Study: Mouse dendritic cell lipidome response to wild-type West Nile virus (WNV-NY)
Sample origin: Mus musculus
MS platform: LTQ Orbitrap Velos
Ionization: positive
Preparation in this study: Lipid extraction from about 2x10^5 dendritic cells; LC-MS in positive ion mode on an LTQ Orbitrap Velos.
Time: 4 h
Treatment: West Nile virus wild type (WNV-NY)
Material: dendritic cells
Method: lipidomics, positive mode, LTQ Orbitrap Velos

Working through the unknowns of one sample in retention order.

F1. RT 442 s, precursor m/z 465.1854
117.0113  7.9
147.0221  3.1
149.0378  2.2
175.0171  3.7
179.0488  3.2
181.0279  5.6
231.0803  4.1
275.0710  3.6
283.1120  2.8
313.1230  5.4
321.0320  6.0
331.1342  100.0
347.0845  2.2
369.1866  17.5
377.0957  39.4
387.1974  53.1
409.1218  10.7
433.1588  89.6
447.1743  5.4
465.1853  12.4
Precursor loses CH4O to 433.1588, C4H8 to 409.1218. Ranked ion formulas (unconfirmed): C21H29N4O6S+, score 0.10; C27H30O5P+, score 0.09. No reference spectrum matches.

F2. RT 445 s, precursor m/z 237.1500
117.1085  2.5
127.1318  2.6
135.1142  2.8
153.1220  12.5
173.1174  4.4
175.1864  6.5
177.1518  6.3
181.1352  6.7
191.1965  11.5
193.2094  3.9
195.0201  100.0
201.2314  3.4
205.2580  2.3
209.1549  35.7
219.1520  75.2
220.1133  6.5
Best ion formula, uncertain: C14H21O3+. This scan alone may not settle the call. Some main peaks are unassigned, so the spectrum may be mixed.

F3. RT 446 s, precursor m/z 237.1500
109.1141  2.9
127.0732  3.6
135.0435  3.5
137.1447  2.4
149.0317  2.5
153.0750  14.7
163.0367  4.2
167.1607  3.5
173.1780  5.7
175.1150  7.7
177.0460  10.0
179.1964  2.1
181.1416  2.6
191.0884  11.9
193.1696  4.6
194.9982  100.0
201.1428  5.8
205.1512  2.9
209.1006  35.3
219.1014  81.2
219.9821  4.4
Best ion formula, uncertain: C14H21O3+. This scan alone may not settle the call. Some main peaks are unassigned, so the spectrum may be mixed.

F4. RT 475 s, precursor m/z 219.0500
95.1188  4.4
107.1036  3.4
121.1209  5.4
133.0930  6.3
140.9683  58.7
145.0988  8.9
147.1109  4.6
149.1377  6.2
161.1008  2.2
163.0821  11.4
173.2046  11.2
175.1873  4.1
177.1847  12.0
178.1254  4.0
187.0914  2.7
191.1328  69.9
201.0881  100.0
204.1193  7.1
Best ion formula, uncertain: C12H11O2S+. This scan alone may not settle the call. Some main peaks are unassigned, so the spectrum may be mixed.

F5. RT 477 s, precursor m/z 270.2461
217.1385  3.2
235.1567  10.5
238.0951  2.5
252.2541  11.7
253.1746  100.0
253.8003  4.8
Composition C16H32NO2+; not identified further. This scan alone may not settle the call. Some main peaks are unassigned, so the spectrum may be mixed.

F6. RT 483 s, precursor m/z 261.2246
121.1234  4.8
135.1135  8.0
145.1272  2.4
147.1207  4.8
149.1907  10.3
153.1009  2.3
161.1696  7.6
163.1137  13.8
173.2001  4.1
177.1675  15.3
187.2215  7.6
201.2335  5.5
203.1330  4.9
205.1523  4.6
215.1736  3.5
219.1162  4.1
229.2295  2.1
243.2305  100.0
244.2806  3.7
Composition C18H29O+; not identified further. This scan alone may not settle the call. Some main peaks are unassigned, so the spectrum may be mixed.

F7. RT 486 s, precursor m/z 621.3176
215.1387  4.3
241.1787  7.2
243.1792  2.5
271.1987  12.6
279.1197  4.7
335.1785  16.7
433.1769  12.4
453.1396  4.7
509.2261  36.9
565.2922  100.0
Ion C33H51O7P2+, likely [M+H]+ of C33H50O7P2; structure open. Likely class: Benzene and substituted derivatives. This scan alone may not settle the call. (p = 0.89).
Chance of each structure for C33H50O7P2 [M+H]+: CC(C)(C)c1ccc(OP2OCC3(CO2)COP(=O)(Oc2ccc(C(C)(C)C)cc2C(C)(C)C)OC3)c(C(C)(C)C)c1: 0.29; CC(C)(C)c1ccc(OP2(=O)OCC3(CO2)COP(=O)(c2ccc(C(C)(C)C)cc2C(C)(C)C)OC3)c(C(C)(C)C)c1 (in silico): 0.03; not listed: 0.68
Annotated peaks: 433.1769 C23H31O4P2+; 509.2261 C26H39O6P2+; 565.2922 C30H47O6P2+ (C3H4O lost)

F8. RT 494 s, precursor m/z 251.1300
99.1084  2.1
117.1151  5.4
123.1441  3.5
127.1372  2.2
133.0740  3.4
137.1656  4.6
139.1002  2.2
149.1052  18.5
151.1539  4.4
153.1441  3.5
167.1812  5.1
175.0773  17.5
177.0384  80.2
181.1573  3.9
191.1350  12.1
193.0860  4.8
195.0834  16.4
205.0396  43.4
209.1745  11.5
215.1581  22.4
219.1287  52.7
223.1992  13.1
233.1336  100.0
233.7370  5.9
Low-mass fragments fit 117.1151 C4H13N4+. No formula scored well. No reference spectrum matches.

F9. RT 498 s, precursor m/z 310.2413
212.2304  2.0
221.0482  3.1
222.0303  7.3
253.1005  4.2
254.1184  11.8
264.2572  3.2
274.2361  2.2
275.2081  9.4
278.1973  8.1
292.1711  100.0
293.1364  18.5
Best ion formula, uncertain: C18H32NO3+. This scan alone may not settle the call. Some main peaks are unassigned, so the spectrum may be mixed.

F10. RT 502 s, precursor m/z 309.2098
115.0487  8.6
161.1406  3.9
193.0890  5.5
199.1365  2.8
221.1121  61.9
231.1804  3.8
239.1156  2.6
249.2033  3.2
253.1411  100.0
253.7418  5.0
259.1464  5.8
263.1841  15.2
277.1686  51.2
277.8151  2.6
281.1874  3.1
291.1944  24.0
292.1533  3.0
Composition C18H29O4+; not identified further. This scan alone may not settle the call. Some main peaks are unassigned, so the spectrum may be mixed.

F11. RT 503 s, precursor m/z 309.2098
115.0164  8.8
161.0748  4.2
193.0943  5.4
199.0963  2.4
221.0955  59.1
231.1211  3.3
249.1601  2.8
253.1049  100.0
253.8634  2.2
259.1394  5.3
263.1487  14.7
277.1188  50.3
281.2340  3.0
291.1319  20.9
Composition C18H29O4+; not identified further. This scan alone may not settle the call. Some main peaks are unassigned, so the spectrum may be mixed.

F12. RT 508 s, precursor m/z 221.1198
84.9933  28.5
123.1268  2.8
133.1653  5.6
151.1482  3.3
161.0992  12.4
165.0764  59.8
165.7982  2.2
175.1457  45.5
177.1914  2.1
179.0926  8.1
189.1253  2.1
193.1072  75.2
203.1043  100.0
Best ion formula, uncertain: C13H17O3+. This scan alone may not settle the call. Some main peaks are unassigned, so the spectrum may be mixed.

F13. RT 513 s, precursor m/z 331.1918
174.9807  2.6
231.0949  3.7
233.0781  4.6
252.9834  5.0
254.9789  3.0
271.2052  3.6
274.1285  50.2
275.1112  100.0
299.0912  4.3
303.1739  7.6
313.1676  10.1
Best ion formula, uncertain: C18H28NaO4+. Another ion of the same compound would help confirm this. Some main peaks are unassigned, so the spectrum may be mixed.

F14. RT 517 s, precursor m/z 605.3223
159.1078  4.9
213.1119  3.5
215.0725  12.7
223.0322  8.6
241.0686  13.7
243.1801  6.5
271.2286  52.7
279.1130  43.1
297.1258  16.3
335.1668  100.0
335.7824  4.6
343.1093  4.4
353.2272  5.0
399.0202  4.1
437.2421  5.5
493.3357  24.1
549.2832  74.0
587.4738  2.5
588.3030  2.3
Likely Bis (2,4-di-tert-butylphenyl) pentaerythritol diphosphite, CC(C)(C)c1ccc(OP2OCC3(CO2)COP(Oc2ccc(C(C)(C)C)cc2C(C)(C)C)OC3)c(C(C)(C)C)c1 (C33H50O6P2, [M+H]+). Likely class: Benzene and substituted derivatives. This scan alone may not settle the call. (p = 0.73).
Chance of each structure for C33H50O6P2 [M+H]+: Bis (2,4-di-tert-butylphenyl) pentaerythritol diphosphite, CC(C)(C)c1ccc(OP2OCC3(CO2)COP(Oc2ccc(C(C)(C)C)cc2C(C)(C)C)OC3)c(C(C)(C)C)c1: 0.73; not listed: 0.27
Annotated peaks: 271.2286 C16H31O3+; 279.1130 C8H25O6P2+; 353.2272 C20H34O3P+

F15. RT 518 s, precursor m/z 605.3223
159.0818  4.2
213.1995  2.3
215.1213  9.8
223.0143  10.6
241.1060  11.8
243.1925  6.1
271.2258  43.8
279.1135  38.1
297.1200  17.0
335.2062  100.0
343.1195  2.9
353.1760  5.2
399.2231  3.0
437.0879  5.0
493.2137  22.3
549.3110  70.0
Likely Bis (2,4-di-tert-butylphenyl) pentaerythritol diphosphite, CC(C)(C)c1ccc(OP2OCC3(CO2)COP(Oc2ccc(C(C)(C)C)cc2C(C)(C)C)OC3)c(C(C)(C)C)c1 (C33H50O6P2, [M+H]+). Likely class: Benzene and substituted derivatives. This scan alone may not settle the call. (p = 0.73).
Chance of each structure for C33H50O6P2 [M+H]+: Bis (2,4-di-tert-butylphenyl) pentaerythritol diphosphite, CC(C)(C)c1ccc(OP2OCC3(CO2)COP(Oc2ccc(C(C)(C)C)cc2C(C)(C)C)OC3)c(C(C)(C)C)c1: 0.73; not listed: 0.27
Annotated peaks: 159.0818 C11H11O+; 241.1060 C19H13+; 279.1135 C8H25O6P2+

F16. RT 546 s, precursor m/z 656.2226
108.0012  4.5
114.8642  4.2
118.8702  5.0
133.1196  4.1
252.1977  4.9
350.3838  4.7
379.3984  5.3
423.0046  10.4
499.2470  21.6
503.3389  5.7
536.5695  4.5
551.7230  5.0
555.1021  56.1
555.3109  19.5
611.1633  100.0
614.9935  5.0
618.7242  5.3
Precursor loses C2H7N to 611.1633. Ranked ion formulas (unconfirmed): C29H38NO16+, score 0.13. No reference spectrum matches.
